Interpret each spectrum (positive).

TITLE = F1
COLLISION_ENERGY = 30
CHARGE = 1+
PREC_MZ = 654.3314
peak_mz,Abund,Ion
637.3066,999,C33H51O8P2+ (loss of NH3)
581.2412,400,
525.1794,256,C25H35O8P2+
469.1208,136,
393.0839,242,
337.0232,446,C11H15O8P2+
239.0455,69,C4H17O7P2+
225.9870,50,CH10NO8P2+
147.1172,86,C11H15+
107.9667,52,
93.8812,54,
57.0701,133,C4H9+
END
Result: Tentative composition C33H54NO8P2+. It comes off at 20.9 min.
Candidates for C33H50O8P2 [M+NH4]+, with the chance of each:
- CC(C)(C)c1ccc(OP2(=O)OCC3(CO2)COP(=O)(Oc2ccc(C(C)(C)C)cc2C(C)(C)C)OC3)c(C(C)(C)C)c1 0.51
- not listed 0.49

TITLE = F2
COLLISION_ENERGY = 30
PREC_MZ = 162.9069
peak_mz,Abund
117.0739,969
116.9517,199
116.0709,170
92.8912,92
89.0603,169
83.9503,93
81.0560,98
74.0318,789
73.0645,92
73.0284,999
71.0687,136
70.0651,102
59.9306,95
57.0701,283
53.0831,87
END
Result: No confident formula. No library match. The spectrum may be mixed. It comes off at 20.8 min.

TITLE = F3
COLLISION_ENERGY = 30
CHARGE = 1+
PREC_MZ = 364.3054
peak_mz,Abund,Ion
347.2819,136,
319.2837,435,C18H39O4+ (loss of CH3NO)
251.0500,74,
234.7597,65,
179.0922,73,C7H15O5+
162.9022,73,
151.0968,610,C6H15O4+
133.0863,113,
89.0600,410,
73.0284,999,C3H5O2+
72.0069,63,
71.0855,117,C5H11+
57.0703,191,C4H9+
END
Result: Likely 2-[2-(2-dodecoxyethoxy)ethoxy]ethyl formate, CCCCCCCCCCCCOCCOCCOCCOC=O or a close isomer (C19H38O5, [M+NH4]+). Class: Carboxylic acids and derivatives. It comes off at 21.0 min.
Candidates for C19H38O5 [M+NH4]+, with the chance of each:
- 2-[2-(2-dodecoxyethoxy)ethoxy]ethyl formate, CCCCCCCCCCCCOCCOCCOCCOC=O 0.71
- not listed 0.29

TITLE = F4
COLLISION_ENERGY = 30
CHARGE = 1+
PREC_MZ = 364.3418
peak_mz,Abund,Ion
151.0966,999,C6H15O4+
133.0861,41,
107.9665,42,
89.0602,540,
END
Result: Tentatively 2-[2-(2-tetradecoxyethoxy)ethoxy]ethanol, CCCCCCCCCCCCCCOCCOCCOCCO or a related isomer (C20H42O4, [M+NH4]+). Class: Organooxygen compounds. It comes off at 21.2 min.
Candidates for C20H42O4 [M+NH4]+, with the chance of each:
- 2-[2-(2-tetradecoxyethoxy)ethoxy]ethanol, CCCCCCCCCCCCCCOCCOCCOCCO 0.51
- 2-[2-(2-tetradecan-2-yloxyethoxy)ethoxy]ethanol, CCCCCCCCCCCCC(C)OCCOCCOCCO 0.05
- not listed 0.44

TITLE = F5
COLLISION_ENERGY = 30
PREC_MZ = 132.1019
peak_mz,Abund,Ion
132.1021,654,C6H14NO2+ (precursor)
122.0191,999,
115.0747,694,C6H11O2+ (loss of NH3)
90.9042,490,
86.0970,534,C5H12N+ (loss of CH2O2)
72.0807,704,C4H10N+ (loss of C2H4O2)
END
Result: Ion C6H14NO2+, likely [M+H]+ of C6H13NO2; structure open. The spectrum may be mixed. It comes off at 20.7 min.
Candidates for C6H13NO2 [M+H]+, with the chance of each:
- 1-(ethylamino)ethyl acetate, CCNC(C)OC(C)=O 0.14
- 3-Aminocaproic acid, CCCC(N)CC(=O)O 0.06
- (2-amino-2-methylpropyl) acetate, CC(=O)OCC(C)(C)N 0.05
- Valine methyl ester, COC(=O)C(N)C(C)C 0.03
- not listed 0.72

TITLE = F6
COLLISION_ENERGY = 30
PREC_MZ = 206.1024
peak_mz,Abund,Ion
206.1024,917,C8H16NO5+ (precursor)
182.9529,87,
160.0970,666,C7H14NO3+ (loss of CH2O2)
141.0542,43,C7H9O3+ (loss of CH7NO2)
127.0975,45,
126.0759,47,
121.0759,45,
118.9492,94,
116.0524,87,
114.0914,67,C6H12NO+ (loss of C2H4O4)
88.0759,77,C4H10NO+
73.0284,999,C3H5O2+
END
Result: Ion C8H16NO5+, likely [M+H]+ of C8H15NO5; structure open. Class: Carboxylic acids and derivatives. It comes off at 21.2 min.
Candidates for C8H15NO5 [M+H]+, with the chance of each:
- O=COCCN(CCO)CCOC=O (in silico) 0.12
- not listed 0.88

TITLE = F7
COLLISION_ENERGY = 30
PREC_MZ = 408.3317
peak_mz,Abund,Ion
363.3101,999,C20H43O5+ (loss of CH3NO)
250.1785,178,
221.1745,169,C11H25O4+
195.1228,684,C8H19O5+
177.1117,107,
164.1049,110,
133.0861,303,
111.9770,85,
107.9671,507,
89.0602,634,
81.0189,130,CH5O4+
73.0285,661,C3H5O2+
71.0855,173,C5H11+
69.9487,112,
57.0700,272,C4H9+
END
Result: Tentatively 2-[2-[2-(2-dodecoxyethoxy)ethoxy]ethoxy]ethyl formate, CCCCCCCCCCCCOCCOCCOCCOCCOC=O or a related isomer (C21H42O6, [M+NH4]+). This scan alone may not settle the call. It comes off at 20.8 min.
Candidates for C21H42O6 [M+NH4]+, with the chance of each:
- 2-[2-[2-(2-dodecoxyethoxy)ethoxy]ethoxy]ethyl formate, CCCCCCCCCCCCOCCOCCOCCOCCOC=O 0.64
- not listed 0.36

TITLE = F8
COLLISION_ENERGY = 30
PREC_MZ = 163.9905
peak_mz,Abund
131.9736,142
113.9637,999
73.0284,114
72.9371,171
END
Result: Reads as inorganic or metal-containing ion. It comes off at 21.2 min.

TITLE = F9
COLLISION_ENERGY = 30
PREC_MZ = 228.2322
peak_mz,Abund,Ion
228.2322,999,C14H30NO+ (precursor)
221.7959,45,
211.1691,130,
193.1592,260,
175.1482,491,
160.0967,46,
151.1485,100,C11H19+ (loss of C3H11NO)
147.1169,60,
133.1008,87,
119.0849,70,
111.0798,42,C7H11O+
109.1011,317,C8H13+
107.0856,57,C8H11+
97.1012,127,C7H13+
95.0857,457,C7H11+
93.0701,76,C7H9+
83.0863,241,C6H11+
81.0703,200,C6H9+
69.0698,82,C5H9+
67.0544,172,C5H7+
60.0445,92,C2H6NO+
55.0545,100,C4H7+
END
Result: Ion C14H30NO+, likely [M+H]+ of C14H29NO; structure open. The spectrum may be mixed. It comes off at 20.7 min.
Candidates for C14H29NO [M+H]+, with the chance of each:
- 2-aminotetradec-3-en-1-ol, CCCCCCCCCCC=CC(N)CO 0.27
- not listed 0.73

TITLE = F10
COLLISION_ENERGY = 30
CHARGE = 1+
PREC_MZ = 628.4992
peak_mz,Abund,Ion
415.2534,999,C18H39O10+
177.1125,255,C8H17O4+
133.0859,802,C6H13O3+
107.9665,164,
97.1209,75,
89.0602,977,C4H9O2+
74.0959,83,
50.9060,77,
END
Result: Tentatively CCCCCCCCCCCCCCOCCOCCOCCOCCOCCOCCOCCOCCOCCO or a related isomer (C32H66O10, [M+NH4]+). Class: Organooxygen compounds. It comes off at 20.8 min.
Candidates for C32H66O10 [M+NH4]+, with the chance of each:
- CCCCCCCCCCCCCCOCCOCCOCCOCCOCCOCCOCCOCCOCCO 0.64
- not listed 0.36

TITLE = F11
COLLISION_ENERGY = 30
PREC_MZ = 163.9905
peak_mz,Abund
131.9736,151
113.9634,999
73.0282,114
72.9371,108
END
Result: Reads as inorganic or metal-containing ion. It comes off at 20.8 min.

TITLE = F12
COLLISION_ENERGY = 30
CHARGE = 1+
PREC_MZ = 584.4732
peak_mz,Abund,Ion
439.1318,69,
371.2269,867,C16H35O9+
217.9413,56,
177.1123,255,C8H17O4+
133.0861,510,C6H13O3+
120.0245,63,
107.9665,118,
89.0601,999,C4H9O2+
END
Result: Tentatively CCCCCCCCCCCCCCOCCOCCOCCOCCOCCOCCOCCOCCO or a related isomer (C30H62O9, [M+NH4]+). Class: Organooxygen compounds. It comes off at 21.0 min.
Candidates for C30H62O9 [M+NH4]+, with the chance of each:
- CCCCCCCCCCCCCCOCCOCCOCCOCCOCCOCCOCCOCCO 0.59
- not listed 0.41

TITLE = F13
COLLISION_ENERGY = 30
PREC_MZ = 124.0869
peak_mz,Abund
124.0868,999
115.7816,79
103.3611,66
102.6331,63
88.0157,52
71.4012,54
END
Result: Tentative composition C6H10N3+. This ion alone may not settle the call. It comes off at 21.1 min.

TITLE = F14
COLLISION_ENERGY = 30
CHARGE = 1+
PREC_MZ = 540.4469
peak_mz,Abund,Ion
540.4481,52,C28H62NO8+ (precursor)
327.2012,999,C14H31O8+
239.1501,71,C10H23O6+
216.1423,40,
177.1118,187,
133.0859,563,
107.9669,63,
89.0601,780,
63.9115,34,
END
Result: Tentatively CCCCCCCCCCCCCCOCCOCCOCCOCCOCCOCCOCCO or a related isomer (C28H58O8, [M+NH4]+). Class: Organooxygen compounds. It comes off at 21.0 min.
Candidates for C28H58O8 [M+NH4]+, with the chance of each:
- CCCCCCCCCCCCCCOCCOCCOCCOCCOCCOCCOCCO 0.60
- not listed 0.40

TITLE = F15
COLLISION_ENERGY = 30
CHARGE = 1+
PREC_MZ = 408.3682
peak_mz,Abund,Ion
250.1780,27,
221.1751,22,
195.1228,999,C8H19O5+
177.1128,38,
133.0860,174,
107.9669,88,
107.0704,32,
89.0601,463,
71.0856,21,
END
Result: Ion C22H50NO5+, likely [M+NH4]+ of C22H46O5; structure open. Class: Organooxygen compounds. It comes off at 21.1 min.
Candidates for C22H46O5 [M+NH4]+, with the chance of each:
- 2-[2-[2-(2-tetradecoxyethoxy)ethoxy]ethoxy]ethanol, CCCCCCCCCCCCCCOCCOCCOCCOCCO 0.30
- CCCCCCCCCCCCC(C)OCCOCCOCCOCCO (in silico) 0.03
- not listed 0.67

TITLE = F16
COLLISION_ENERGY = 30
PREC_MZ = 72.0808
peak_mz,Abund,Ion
72.0808,999,C4H10N+ (precursor)
63.9784,11,
57.0577,14,
55.0546,48,C4H7+ (loss of NH3)
55.0182,22,
END
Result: The ion is C4H10N+. It comes off at 21.0 min.

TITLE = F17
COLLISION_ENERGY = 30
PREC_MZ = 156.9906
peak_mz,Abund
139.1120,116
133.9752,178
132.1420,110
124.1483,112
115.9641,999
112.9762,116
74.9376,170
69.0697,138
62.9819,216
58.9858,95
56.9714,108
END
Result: Reads as inorganic or metal-containing ion. It comes off at 20.8 min.

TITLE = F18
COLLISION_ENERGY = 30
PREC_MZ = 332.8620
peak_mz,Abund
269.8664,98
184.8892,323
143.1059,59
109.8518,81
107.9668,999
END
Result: Reads as inorganic or metal-containing ion. It comes off at 20.7 min.

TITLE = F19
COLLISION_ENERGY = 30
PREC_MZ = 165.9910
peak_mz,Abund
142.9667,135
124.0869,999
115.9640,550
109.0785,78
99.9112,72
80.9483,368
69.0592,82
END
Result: Reads as inorganic or metal-containing ion. The spectrum may be mixed. It comes off at 20.7 min.

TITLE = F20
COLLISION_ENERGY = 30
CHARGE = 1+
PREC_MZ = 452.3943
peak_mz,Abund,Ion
360.8410,29,
292.6919,23,
239.1490,999,C10H23O6+
195.1240,43,
187.8179,21,
177.1123,69,
151.0957,30,
133.0860,378,
107.9669,39,
90.9764,20,
89.0601,682,
END
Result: Likely CCCCCCCCCCCCCCOCCOCCOCCOCCOCCO or a close isomer (C24H50O6, [M+NH4]+). Class: Organooxygen compounds. It comes off at 21.1 min.
Candidates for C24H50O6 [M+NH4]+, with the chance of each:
- CCCCCCCCCCCCCCOCCOCCOCCOCCOCCO 0.74
- not listed 0.26

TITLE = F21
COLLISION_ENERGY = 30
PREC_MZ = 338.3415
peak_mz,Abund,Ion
338.3414,999,C22H44NO+ (precursor)
321.3144,260,C22H41O+ (loss of NH3)
303.3056,103,C22H39+ (loss of H2O + NH3)
149.1332,54,C11H17+
139.1109,50,C9H15O+
135.1162,50,C10H15+
128.1074,45,C7H14NO+
125.0961,48,C8H13O+
121.1011,77,C9H13+
114.0913,69,C6H12NO+
111.1167,76,C8H15+
109.1008,52,C8H13+
107.9668,87,
100.0760,46,C5H10NO+
97.1014,114,C7H13+
95.0860,98,C7H11+
83.0861,157,C6H11+
81.0705,81,C6H9+
71.0855,78,C5H11+
69.0700,183,C5H9+
57.0702,140,C4H9+
55.0545,68,C4H7+
END
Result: Tentatively the lipid FA 22:1 amide (C22H43NO, [M+H]+). It comes off at 21.1 min.

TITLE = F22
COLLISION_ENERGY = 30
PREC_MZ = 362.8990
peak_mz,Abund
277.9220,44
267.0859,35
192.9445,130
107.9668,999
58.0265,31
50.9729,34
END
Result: Reads as salt cluster ion (N4O12Na5+). It comes off at 20.8 min.

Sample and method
MS platform: Thermo Q Exactive Orbitrap
Preparation in this study: Intestinal contents lysed in acetonitrile/methanol/ammonium bicarbonate, proteins precipitated with methanol, dried and reconstituted; RPLC positive mode on Hypersil Gold C18, Q Exactive HF Orbitrap, 30 min gradient.
Run details: run type: pooled QC; chromatography: Reversed phase; Thermo Hypersil GOLD aQ (100 x 2.1mm,1.9um); material: Feces
Data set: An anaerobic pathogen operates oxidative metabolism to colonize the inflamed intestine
